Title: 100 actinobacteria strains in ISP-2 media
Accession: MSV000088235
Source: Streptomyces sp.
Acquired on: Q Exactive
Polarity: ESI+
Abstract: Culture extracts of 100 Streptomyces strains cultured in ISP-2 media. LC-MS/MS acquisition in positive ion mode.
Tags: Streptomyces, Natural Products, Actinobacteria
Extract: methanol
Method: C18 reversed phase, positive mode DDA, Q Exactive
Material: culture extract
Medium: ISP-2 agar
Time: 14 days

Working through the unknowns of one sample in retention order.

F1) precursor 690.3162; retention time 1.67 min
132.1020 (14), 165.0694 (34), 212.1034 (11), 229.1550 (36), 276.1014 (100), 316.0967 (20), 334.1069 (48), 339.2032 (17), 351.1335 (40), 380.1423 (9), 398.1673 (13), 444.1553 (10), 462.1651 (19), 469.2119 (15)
By mass alone: 132.1020 C6H14NO2+. No formula scored well. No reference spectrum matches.

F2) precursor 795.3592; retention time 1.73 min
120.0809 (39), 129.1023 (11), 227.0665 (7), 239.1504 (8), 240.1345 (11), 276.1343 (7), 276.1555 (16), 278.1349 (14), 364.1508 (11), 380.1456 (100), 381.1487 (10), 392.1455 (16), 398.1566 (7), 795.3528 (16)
By mass alone: 129.1023 C6H13N2O+, 120.0809 C8H10N+. No formula scored well. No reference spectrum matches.

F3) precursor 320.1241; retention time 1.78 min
130.0652 (29) C9H8N+, 132.0808 (13) C9H10N+, 143.0452 (19) C5H7N2O3+, 187.0867 (7) C11H11N2O+, 188.0706 (100) C11H10NO2+, 205.0973 (46) C11H13N2O2+, 243.0765 (15) C13H11N2O3+, 252.0318 (8), 260.1031 (10) C13H14N3O3+, 274.1187 (32) C14H16N3O3+, 284.1029 (10) C15H14N3O3+, 285.0871 (25) C15H13N2O4+, 302.1137 (16) C15H16N3O4+, 320.1244 (12) C15H18N3O5+ precursor
Tentatively aspartyltryptophan, NC(CC(=O)O)C(=O)NC(Cc1c[nH]c2ccccc12)C(=O)O or a related isomer (C15H17N3O5, [M+H]+). Class: Carboxylic acids and derivatives.
Possible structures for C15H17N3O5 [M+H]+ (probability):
  aspartyltryptophan, NC(CC(=O)O)C(=O)NC(Cc1c[nH]c2ccccc12)C(=O)O (56%)
  NC(CC(=O)NC(Cc1c[nH]c2ccccc12)C(=O)O)C(=O)O (4%)
  none of these (40%)

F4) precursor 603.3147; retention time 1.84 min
129.1023 (3), 136.0758 (9) C8H10NO+, 147.0765 (11) C5H11N2O3+, 169.1336 (7) C9H17N2O+, 197.1285 (13) C10H17N2O2+, 227.1027 (3), 233.1285 (4) C13H17N2O2+, 244.1293 (100) C10H18N3O4+, 245.1329 (6), 261.1235 (6) C14H17N2O3+, 360.1919 (5) C19H26N3O4+, 407.1927 (12) C19H27N4O6+, 504.2457 (4) C24H34N5O7+, 603.3140 (15) C29H43N6O8+ precursor
Likely CC(C)C(N)C(=O)N1CCCC1C(=O)NC(Cc1ccc(O)cc1)C(=O)N1CCCC1C(=O)NC(CCC(N)=O)C(=O)O or a close isomer (C29H42N6O8, [M+H]+). Class: Polypeptides.
Possible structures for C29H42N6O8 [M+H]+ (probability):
  CC(C)C(N)C(=O)N1CCCC1C(=O)NC(Cc1ccc(O)cc1)C(=O)N1CCCC1C(=O)NC(CCC(N)=O)C(=O)O (77%)
  none of these (23%)

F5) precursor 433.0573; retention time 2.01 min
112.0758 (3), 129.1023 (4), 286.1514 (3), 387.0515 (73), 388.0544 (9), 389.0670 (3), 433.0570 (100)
Losses from the precursor: CH2O2 to 387.0515. By mass alone: 129.1023 C6H13N2O+. No formula scored well. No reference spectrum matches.

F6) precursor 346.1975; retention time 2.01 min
129.1022 (6) C6H13N2O+, 132.1020 (26) C6H14NO2+, 143.1180 (9) C7H15N2O+, 169.0973 (49) C8H13N2O2+, 183.1130 (8) C9H15N2O2+, 187.1078 (100) C8H15N2O3+, 201.1234 (46) C9H17N2O3+, 212.0919 (5) C10H14NO4+, 215.1028 (74) C9H15N2O4+, 216.1063 (5), 229.1184 (22) C10H17N2O4+, 233.1134 (8) C9H17N2O5+, 247.1290 (64) C10H19N2O5+, 329.1133 (13)
Tentatively Ile-Asp-Val, CCC(C)C(N)C(=O)NC(CC(=O)O)C(=O)NC(C(=O)O)C(C)C or a related isomer (C15H27N3O6, [M+H]+). Class: Polypeptides.

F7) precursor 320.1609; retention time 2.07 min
116.0707 (3), 120.0809 (8) C8H10N+, 127.0867 (100) C6H11N2O+, 128.0900 (3), 145.0973 (2), 155.0816 (63) C7H11N2O2+, 156.0850 (3), 166.0865 (4) C9H12NO2+, 263.1393 (21) C14H19N2O3+, 303.1342 (5) C16H19N2O4+, 320.1605 (7) C16H22N3O4+ precursor
Likely Gly-Pro-Phe, NCC(=O)N1CCCC1C(=O)NC(Cc1ccccc1)C(=O)O or a close isomer (C16H21N3O4, [M+H]+).
Possible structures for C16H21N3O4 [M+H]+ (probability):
  Gly-Pro-Phe, NCC(=O)N1CCCC1C(=O)NC(Cc1ccccc1)C(=O)O (74%)
  none of these (26%)

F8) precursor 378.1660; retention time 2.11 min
120.0809 (28) C8H10N+, 125.0710 (5) C6H9N2O+, 166.0864 (16) C9H12NO2+, 167.0817 (11) C8H11N2O2+, 185.0922 (100) C8H13N2O3+, 186.0957 (4), 196.0605 (10) C9H10NO4+, 213.0871 (36) C9H13N2O4+, 263.1392 (62) C14H19N2O3+, 264.1431 (5), 301.1184 (24) C16H17N2O4+, 343.1291 (22) C18H19N2O5+, 360.1555 (5) C18H22N3O5+, 378.1663 (8) C18H24N3O6+ precursor
Tentatively Asp-Pro-Phe, NC(CC(=O)O)C(=O)N1CCCC1C(=O)NC(Cc1ccccc1)C(=O)O or a related isomer (C18H23N3O6, [M+H]+). Class: Polypeptides.
Possible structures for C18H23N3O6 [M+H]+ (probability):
  Asp-Pro-Phe, NC(CC(=O)O)C(=O)N1CCCC1C(=O)NC(Cc1ccccc1)C(=O)O (54%)
  none of these (46%)

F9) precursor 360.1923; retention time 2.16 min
116.0707 (7) C5H10NO2+, 120.0809 (5) C8H10N+, 126.0551 (7) C6H8NO2+, 166.0865 (3), 195.1130 (7) C10H15N2O2+, 201.1236 (5) C9H17N2O3+, 217.1338 (39) C13H17N2O+, 218.1373 (3), 229.1185 (4), 245.1287 (12) C14H17N2O2+, 247.1291 (11), 263.1393 (100) C14H19N2O3+, 264.1428 (8), 360.1922 (45) C19H26N3O4+ precursor
Tentatively Pro-Pro-Phe, O=C(O)C(Cc1ccccc1)NC(=O)C1CCCN1C(=O)C1CCCN1 or a related isomer (C19H25N3O4, [M+H]+). Class: Polypeptides.
Possible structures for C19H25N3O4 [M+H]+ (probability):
  Pro-Pro-Phe, O=C(O)C(Cc1ccccc1)NC(=O)C1CCCN1C(=O)C1CCCN1 (55%)
  Pro-Phe-Pro, O=C(NC(Cc1ccccc1)C(=O)N1CCCC1C(=O)O)C1CCCN1 (7%)
  Phe-Pro-Pro, NC(Cc1ccccc1)C(=O)N1CCCC1C(=O)N1CCCC1C(=O)O (3%)
  none of these (35%)

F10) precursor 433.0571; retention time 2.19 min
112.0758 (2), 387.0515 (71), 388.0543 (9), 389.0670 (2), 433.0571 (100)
Losses from the precursor: CH2O2 to 387.0515. Formula candidates: C20H19BrFN2O3+ 0.23. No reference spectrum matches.

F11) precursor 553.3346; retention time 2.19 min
147.0765 (10) C5H11N2O3+, 183.1493 (5) C10H19N2O+, 197.1285 (2), 211.1442 (13) C11H19N2O2+, 227.1028 (4), 244.1293 (100) C10H18N3O4+, 245.1330 (5), 310.2126 (4), 343.1978 (4) C15H27N4O5+, 553.3348 (7) C26H45N6O7+ precursor
Tentatively CC(C)CC(N)C(=O)N1CCCC1C(=O)NC(C(=O)N1CCCC1C(=O)NC(CCC(N)=O)C(=O)O)C(C)C or a related isomer (C26H44N6O7, [M+H]+).
Possible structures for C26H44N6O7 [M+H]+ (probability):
  CC(C)CC(N)C(=O)N1CCCC1C(=O)NC(C(=O)N1CCCC1C(=O)NC(CCC(N)=O)C(=O)O)C(C)C (54%)
  CCC(C)C(N)C(=O)N1CCCC1C(=O)NC(C(=O)N1CCCC1C(=O)NC(CCC(N)=O)C(=O)O)C(C)C (in silico) (7%)
  none of these (39%)

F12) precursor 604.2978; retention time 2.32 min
116.0707 (24) C5H10NO2+, 136.0758 (26) C8H10NO+, 169.1337 (31) C9H17N2O+, 197.1286 (39) C10H17N2O2+, 227.1028 (66) C10H15N2O4+, 233.1286 (51) C13H17N2O2+, 261.1236 (73) C14H17N2O3+, 326.1714 (83) C15H24N3O5+, 342.1816 (23) C19H24N3O3+, 360.1920 (40) C19H26N3O4+, 441.2347 (23) C20H33N4O7+, 461.2399 (31) C23H33N4O6+, 489.2349 (100) C24H33N4O7+, 604.2988 (27) C29H42N5O9+ precursor
Likely beta-casochemotide-1, CC(C)C(NC(=O)C1CCCN1C(=O)C(N)Cc1ccc(O)cc1)C(=O)NC(CCC(=O)O)C(=O)N1CCCC1C(=O)O or a close isomer (C29H41N5O9, [M+H]+). Class: Polypeptides.
Possible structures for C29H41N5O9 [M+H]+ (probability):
  beta-casochemotide-1, CC(C)C(NC(=O)C1CCCN1C(=O)C(N)Cc1ccc(O)cc1)C(=O)NC(CCC(=O)O)C(=O)N1CCCC1C(=O)O (74%)
  none of these (26%)

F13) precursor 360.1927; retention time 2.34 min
104.0530 (9), 116.0707 (17) C5H10NO2+, 120.0808 (10) C8H10N+, 127.0867 (15) C6H11N2O+, 132.1021 (8) C6H14NO2+, 155.0816 (10) C7H11N2O2+, 195.1129 (8) C10H15N2O2+, 198.1126 (12) C10H16NO3+, 217.1338 (76) C13H17N2O+, 229.1549 (51) C11H21N2O3+, 245.1287 (28) C14H17N2O2+, 263.1392 (100) C14H19N2O3+, 264.1426 (7), 360.1924 (58) C19H26N3O4+ precursor
Tentatively Phe-Pro-Pro, NC(Cc1ccccc1)C(=O)N1CCCC1C(=O)N1CCCC1C(=O)O or a related isomer (C19H25N3O4, [M+H]+). A better scan would help confirm this.
Possible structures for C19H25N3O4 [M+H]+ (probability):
  Phe-Pro-Pro, NC(Cc1ccccc1)C(=O)N1CCCC1C(=O)N1CCCC1C(=O)O (66%)
  Pro-Phe-Pro, O=C(NC(Cc1ccccc1)C(=O)N1CCCC1C(=O)O)C1CCCN1 (5%)
  none of these (29%)

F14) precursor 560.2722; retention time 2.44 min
120.0809 (17) C8H10N+, 141.1023 (11) C7H13N2O+, 169.0973 (21) C8H13N2O2+, 217.1338 (5) C13H17N2O+, 245.1135 (100) C10H17N2O5+, 246.1171 (6), 298.1551 (2), 316.1658 (9) C17H22N3O3+, 392.1819 (13) C19H26N3O6+, 560.2720 (5) C27H38N5O8+ precursor
Likely CC(N)C(=O)N1CCCC1C(=O)NC(Cc1ccccc1)C(=O)N1CCCC1C(=O)NC(CCC(=O)O)C(=O)O or a close isomer (C27H37N5O8, [M+H]+). Class: Polypeptides.
Possible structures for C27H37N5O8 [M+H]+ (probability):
  CC(N)C(=O)N1CCCC1C(=O)NC(Cc1ccccc1)C(=O)N1CCCC1C(=O)NC(CCC(=O)O)C(=O)O (78%)
  none of these (22%)

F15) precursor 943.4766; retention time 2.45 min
155.0817 (16) C7H11N2O2+, 284.1243 (100), 369.2133 (37), 397.2085 (95), 398.2118 (8), 468.2823 (18), 478.2659 (9), 496.2771 (47), 593.2941 (8), 610.3205 (17), 625.3190 (33), 709.3869 (14), 730.3622 (78), 731.3655 (13)
Best ion formula, uncertain: C40H67N10O16+.

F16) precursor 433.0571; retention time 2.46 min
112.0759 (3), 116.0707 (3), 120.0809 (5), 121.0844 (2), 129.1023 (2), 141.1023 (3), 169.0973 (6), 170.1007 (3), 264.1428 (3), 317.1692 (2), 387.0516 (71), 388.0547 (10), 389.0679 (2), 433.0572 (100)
Losses from the precursor: CH2O2 to 387.0516. By mass alone: 169.0973 C8H13N2O2+, 120.0809 C8H10N+. No formula scored well. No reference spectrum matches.

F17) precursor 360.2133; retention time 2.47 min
116.0707 (11) C5H10NO2+, 120.0809 (9) C8H10N+, 129.1024 (6) C6H13N2O+, 132.1021 (17) C6H14NO2+, 183.1130 (25) C9H15N2O2+, 188.0708 (12) C11H10NO2+, 201.1236 (100) C9H17N2O3+, 213.1236 (14) C10H17N2O3+, 217.1339 (43) C13H17N2O+, 229.1186 (54) C10H17N2O4+, 245.1287 (17) C14H17N2O2+, 247.1291 (44) C10H19N2O5+, 263.1394 (8) C14H19N2O3+, 343.1050 (9)
Tentatively Leu-Asp-Ile, CCC(C)C(NC(=O)C(CC(=O)O)NC(=O)C(N)CC(C)C)C(=O)O or a related isomer (C16H29N3O6, [M+H]+).

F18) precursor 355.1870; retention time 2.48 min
129.1022 (7) C6H13N2O+, 167.0818 (11) C8H11N2O2+, 194.1178 (21) C11H16NO2+, 211.1443 (100) C11H19N2O2+, 212.1284 (18) C11H18NO3+, 212.1478 (7), 221.1290 (10) C12H17N2O2+, 223.1444 (17) C12H19N2O2+, 309.1812 (87) C16H25N2O4+, 310.1840 (7), 319.1656 (89) C17H23N2O4+, 320.1693 (8), 337.1759 (20) C17H25N2O5+, 355.1867 (99) C17H27N2O6+ precursor
Tentatively CC(C)CC1C(=O)N2CCCC2C2(O)OC(C(=O)O)(C(C)C)C(=O)N12 or a related isomer (C17H26N2O6, [M+H]+).
Possible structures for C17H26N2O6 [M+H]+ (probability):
  CC(C)CC1C(=O)N2CCCC2C2(O)OC(C(=O)O)(C(C)C)C(=O)N12 (27%)
  none of these (73%)

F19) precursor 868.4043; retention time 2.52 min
129.1024 (10) C6H13N2O+, 195.1129 (23) C10H15N2O2+, 227.1029 (16), 278.1140 (13), 296.1245 (17), 296.1610 (20), 324.1558 (100), 409.2448 (13), 437.2400 (26), 522.2204 (36), 551.2844 (14), 635.3053 (9), 670.3408 (43), 671.3412 (10)
Best ion formula, uncertain: C37H58N9O15+. A better scan would help confirm this.

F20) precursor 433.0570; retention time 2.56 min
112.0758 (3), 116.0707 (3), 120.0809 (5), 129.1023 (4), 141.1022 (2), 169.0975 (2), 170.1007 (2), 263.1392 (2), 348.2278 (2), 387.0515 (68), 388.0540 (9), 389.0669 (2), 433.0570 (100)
Losses from the precursor: CH2O2 to 387.0515. By mass alone: 129.1023 C6H13N2O+, 120.0809 C8H10N+. No formula scored well. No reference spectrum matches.

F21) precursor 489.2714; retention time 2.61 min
116.0707 (35) C5H10NO2+, 120.0809 (7) C8H10N+, 129.1023 (5) C6H13N2O+, 136.0759 (79) C8H10NO+, 183.1494 (54) C10H19N2O+, 211.1443 (100) C11H19N2O2+, 212.1477 (5), 233.1287 (32) C13H17N2O2+, 261.1236 (61) C14H17N2O3+, 279.1342 (50) C14H19N2O4+, 374.2079 (39) C20H28N3O4+, 375.2111 (5), 376.1872 (22) C19H26N3O5+, 489.2715 (22) C25H37N4O6+ precursor
Tentatively CC(C)CC(N)C(=O)N1CCCC1C(=O)NC(Cc1ccc(O)cc1)C(=O)N1CCCC1C(=O)O or a related isomer (C25H36N4O6, [M+H]+).
Possible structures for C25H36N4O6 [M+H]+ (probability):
  CC(C)CC(N)C(=O)N1CCCC1C(=O)NC(Cc1ccc(O)cc1)C(=O)N1CCCC1C(=O)O (34%)
  CCC(C)C(N)C(=O)N1CCCC1C(=O)NC(Cc1ccc(O)cc1)C(=O)N1CCCC1C(=O)O (in silico) (6%)
  none of these (60%)

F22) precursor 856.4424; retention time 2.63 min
155.0816 (16) C7H11N2O2+, 186.1237 (6) C8H16N3O2+, 284.1243 (89), 300.1551 (7), 369.2137 (39), 397.2085 (100), 398.2123 (11), 468.2822 (21), 478.2669 (10), 496.2770 (45), 497.2790 (9), 610.3210 (9), 643.3303 (89), 644.3339 (15)
Likely formula C37H61N9O14 ([M+H]+, ion C37H62N9O14+). Class: Carboxylic acids and derivatives.
Possible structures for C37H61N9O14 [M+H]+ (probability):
  CCC(C)C(NC(=O)C(CCC(=O)O)NC(=O)CNC(=O)C1CCCN1C(=O)C(NC(=O)C(N)CC(N)=O)C(C)C)C(=O)NC(C(=O)NC(CCC(=O)O)C(=O)O)C(C)C (in silico) (7%)
  CC(C)CC(NC(=O)C(CCC(=O)O)NC(=O)CNC(=O)C1CCCN1C(=O)C(NC(=O)C(N)CC(N)=O)C(C)C)C(=O)NC(C(=O)NC(CCC(=O)O)C(=O)O)C(C)C (in silico) (4%)
  none of these (89%)

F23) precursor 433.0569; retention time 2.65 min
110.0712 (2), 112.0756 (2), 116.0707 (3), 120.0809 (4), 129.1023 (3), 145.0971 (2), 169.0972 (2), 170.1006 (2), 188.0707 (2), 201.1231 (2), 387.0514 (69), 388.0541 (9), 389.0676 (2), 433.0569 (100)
Losses from the precursor: CH2O2 to 387.0514. By mass alone: 120.0809 C8H10N+. No formula scored well. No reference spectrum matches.

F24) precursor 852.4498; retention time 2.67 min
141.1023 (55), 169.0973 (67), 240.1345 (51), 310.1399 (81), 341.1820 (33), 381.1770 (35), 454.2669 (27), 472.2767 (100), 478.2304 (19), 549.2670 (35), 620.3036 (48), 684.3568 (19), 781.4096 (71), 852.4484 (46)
By mass alone: 169.0973 C8H13N2O2+, 141.1023 C7H13N2O+. No formula scored well. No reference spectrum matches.

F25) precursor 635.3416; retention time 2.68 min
129.1022 (4), 183.1495 (6) C10H19N2O+, 199.1078 (6) C9H15N2O3+, 211.1444 (8) C11H19N2O2+, 217.1185 (22), 217.1338 (7) C13H17N2O+, 227.1029 (4), 245.1286 (7) C14H17N2O2+, 296.1608 (13) C14H22N3O4+, 314.1713 (100) C14H24N3O5+, 315.1747 (9), 391.2343 (5), 419.2297 (5), 427.2557 (4) C20H35N4O6+
Likely formula C30H46N6O9 ([M+H]+, ion C30H47N6O9+).
Possible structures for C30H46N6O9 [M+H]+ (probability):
  CC(C)CC(NC(=O)C1CCCN1C(=O)C1CCC(=O)N1)C(=O)N1CCCC1C(=O)N1CCCC1C(=O)NC(C(=O)O)C(C)O (in silico) (10%)
  CCC(C)C(NC(=O)C1CCCN1C(=O)C1CCC(=O)N1)C(=O)N1CCCC1C(=O)N1CCCC1C(=O)NC(C(=O)O)C(C)O (in silico) (3%)
  none of these (87%)

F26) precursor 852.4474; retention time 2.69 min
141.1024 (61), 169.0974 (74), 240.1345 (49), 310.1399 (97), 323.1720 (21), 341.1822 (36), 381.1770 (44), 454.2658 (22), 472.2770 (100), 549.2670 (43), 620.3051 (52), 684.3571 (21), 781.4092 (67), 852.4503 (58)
By mass alone: 169.0974 C8H13N2O2+, 141.1024 C7H13N2O+. No formula scored well. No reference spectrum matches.

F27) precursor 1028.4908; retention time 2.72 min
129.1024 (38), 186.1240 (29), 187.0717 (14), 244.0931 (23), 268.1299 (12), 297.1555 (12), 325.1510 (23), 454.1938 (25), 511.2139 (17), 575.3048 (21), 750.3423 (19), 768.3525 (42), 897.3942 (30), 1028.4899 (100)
By mass alone: 129.1024 C6H13N2O+. No formula scored well. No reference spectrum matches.

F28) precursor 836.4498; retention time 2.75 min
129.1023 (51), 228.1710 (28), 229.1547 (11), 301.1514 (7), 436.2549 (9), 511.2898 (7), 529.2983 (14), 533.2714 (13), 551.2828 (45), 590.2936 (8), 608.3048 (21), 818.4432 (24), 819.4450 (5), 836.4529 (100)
By mass alone: 129.1023 C6H13N2O+. No formula scored well. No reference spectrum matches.

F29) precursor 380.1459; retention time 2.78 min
100.0757 (10) C5H10NO+, 121.0285 (100) C7H5O2+, 122.0317 (3), 128.0707 (16) C6H10NO2+, 162.0551 (8) C9H8NO2+, 169.0974 (5) C8H13N2O2+, 178.0499 (4) C9H8NO3+, 207.0771 (3), 208.0607 (9) C10H10NO4+, 232.1294 (28) C9H18N3O4+, 260.1243 (21) C10H18N3O5+, 334.1409 (5) C16H20N3O5+, 352.1508 (30) C16H22N3O6+, 380.1456 (74) C17H22N3O7+ precursor
Likely formula C17H21N3O7 ([M+H]+, ion C17H22N3O7+). Class: Carboxylic acids and derivatives.
Possible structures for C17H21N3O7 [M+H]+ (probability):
  O=CN(O)CCCCC(NC(=O)C1COC(c2ccccc2O)=N1)C(=O)O (in silico) (19%)
  none of these (81%)
